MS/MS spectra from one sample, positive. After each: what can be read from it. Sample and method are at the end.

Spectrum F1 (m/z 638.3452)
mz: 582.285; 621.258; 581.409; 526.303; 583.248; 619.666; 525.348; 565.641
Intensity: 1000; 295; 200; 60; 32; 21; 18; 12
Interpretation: Losses from the precursor: C4H8 to 582.285. Ranked ion formulas (unconfirmed): C29H52NO14+, score 0.13. Retention time: 3695 s.

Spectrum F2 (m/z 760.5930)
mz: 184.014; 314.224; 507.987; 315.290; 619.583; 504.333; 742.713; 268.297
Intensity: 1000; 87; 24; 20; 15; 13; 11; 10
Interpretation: Best ion formula, uncertain: C42H83NO8P+. Retention time: 3726 s.

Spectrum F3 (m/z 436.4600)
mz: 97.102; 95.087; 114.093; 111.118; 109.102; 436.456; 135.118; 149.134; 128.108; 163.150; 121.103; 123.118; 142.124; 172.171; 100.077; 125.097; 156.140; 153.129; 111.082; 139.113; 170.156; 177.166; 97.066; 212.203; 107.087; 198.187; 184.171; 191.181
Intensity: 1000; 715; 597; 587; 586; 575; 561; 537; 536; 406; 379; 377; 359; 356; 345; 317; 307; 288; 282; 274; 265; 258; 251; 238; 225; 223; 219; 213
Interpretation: Small ions: 111.118 C8H15+, 97.102 C7H13+. Retention time: 3747 s.

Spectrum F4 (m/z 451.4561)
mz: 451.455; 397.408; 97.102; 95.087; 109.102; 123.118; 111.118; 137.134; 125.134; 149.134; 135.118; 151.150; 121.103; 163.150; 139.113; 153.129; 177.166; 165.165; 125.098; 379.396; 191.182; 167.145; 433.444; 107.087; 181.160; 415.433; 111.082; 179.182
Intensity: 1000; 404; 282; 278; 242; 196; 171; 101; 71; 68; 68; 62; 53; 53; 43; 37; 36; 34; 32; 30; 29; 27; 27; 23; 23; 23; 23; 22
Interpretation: Ranked ion formulas (unconfirmed): C30H59O2+, score 0.84. If C30H59O2+: main product ions: 433.444 C30H57O+, 415.433 C30H55+, 397.408 C26H53O2+, 379.396 C26H51O+, 191.182 C14H23+, 181.160 C12H21O+, 179.182 C13H23+, 177.166 C13H21+, 167.145 C11H19O+, 165.165 C12H21+, 163.150 C12H19+, 153.129 C10H17O+, 151.150 C11H19+, 149.134 C11H17+, 139.113 C9H15O+, 137.134 C10H17+, 135.118 C10H15+, 125.134 C9H17+, 125.098 C8H13O+, 123.118 C9H15+, 121.103 C9H13+, 111.118 C8H15+, 111.082 C7H11O+, 109.102 C8H13+, 107.087 C8H11+, 97.102 C7H13+, 95.087 C7H11+. Retention time: 3754 s.

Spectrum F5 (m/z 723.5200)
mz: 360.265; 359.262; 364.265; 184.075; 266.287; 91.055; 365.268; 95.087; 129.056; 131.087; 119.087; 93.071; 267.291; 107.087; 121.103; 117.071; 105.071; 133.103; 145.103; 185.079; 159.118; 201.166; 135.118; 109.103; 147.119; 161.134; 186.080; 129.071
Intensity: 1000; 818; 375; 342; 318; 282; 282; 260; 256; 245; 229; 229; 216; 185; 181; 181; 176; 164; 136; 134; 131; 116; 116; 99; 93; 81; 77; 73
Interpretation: The ion is C41H73NO7P+. What was isolated is the M+1 isotope of that ion. Retention time: 3759 s.

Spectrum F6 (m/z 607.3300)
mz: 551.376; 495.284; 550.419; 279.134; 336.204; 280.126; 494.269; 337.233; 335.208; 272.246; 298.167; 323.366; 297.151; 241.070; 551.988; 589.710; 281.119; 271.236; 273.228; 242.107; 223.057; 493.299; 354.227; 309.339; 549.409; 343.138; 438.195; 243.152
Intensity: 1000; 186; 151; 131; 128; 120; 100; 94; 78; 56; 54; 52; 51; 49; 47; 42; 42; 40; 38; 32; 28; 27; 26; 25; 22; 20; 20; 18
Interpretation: Best ion formula, uncertain: C33H51O6P2+. What was isolated is the M+2 isotope of that ion. Retention time: 3764 s.

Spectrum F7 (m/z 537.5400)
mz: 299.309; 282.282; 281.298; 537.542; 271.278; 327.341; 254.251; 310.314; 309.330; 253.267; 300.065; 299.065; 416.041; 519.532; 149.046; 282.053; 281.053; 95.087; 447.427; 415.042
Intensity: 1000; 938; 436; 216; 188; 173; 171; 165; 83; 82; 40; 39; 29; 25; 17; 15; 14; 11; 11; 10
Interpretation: C34H69N2O2+; most likely C34H68N2O2 as [M+H]+. No structure assigned. Retention time: 3782 s.
Ranked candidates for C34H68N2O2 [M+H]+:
N-[2-(hexadecanoylamino)ethyl]hexadecanamide, CCCCCCCCCCCCCCCC(=O)NCCNC(=O)CCCCCCCCCCCCCCC: 0.30
CCCCCCCCCCCCCCCCCC(=O)NCCNC(=O)CCCCCCCCCCCCC (in silico): 0.04
other: 0.66
Peak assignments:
253.267: C16H33N2+
254.251: C16H32NO+
271.278: C16H35N2O+
281.298: C18H37N2+
282.282: C18H36NO+
299.309: C18H39N2O+
309.330: C20H41N2+
310.314: C20H40NO+
327.341: C20H43N2O+
537.542: C34H69N2O2+ (precursor)

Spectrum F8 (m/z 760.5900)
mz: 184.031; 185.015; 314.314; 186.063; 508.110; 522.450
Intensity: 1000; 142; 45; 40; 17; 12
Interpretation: Best ion formula, uncertain: C42H83NO8P+. Retention time: 3789 s.

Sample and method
Sample origin: Mus musculus
Acquired on: LTQ Orbitrap Velos
Preparation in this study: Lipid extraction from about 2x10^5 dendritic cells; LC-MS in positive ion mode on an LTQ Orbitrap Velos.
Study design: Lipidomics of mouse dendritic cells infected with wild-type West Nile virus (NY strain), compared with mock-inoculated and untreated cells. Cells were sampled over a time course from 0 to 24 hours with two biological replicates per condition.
Sample: time: 4 h; treatment: West Nile virus wild type (WNV-NY); material: dendritic cells; method: lipidomics, positive mode, LTQ Orbitrap Velos
Dataset: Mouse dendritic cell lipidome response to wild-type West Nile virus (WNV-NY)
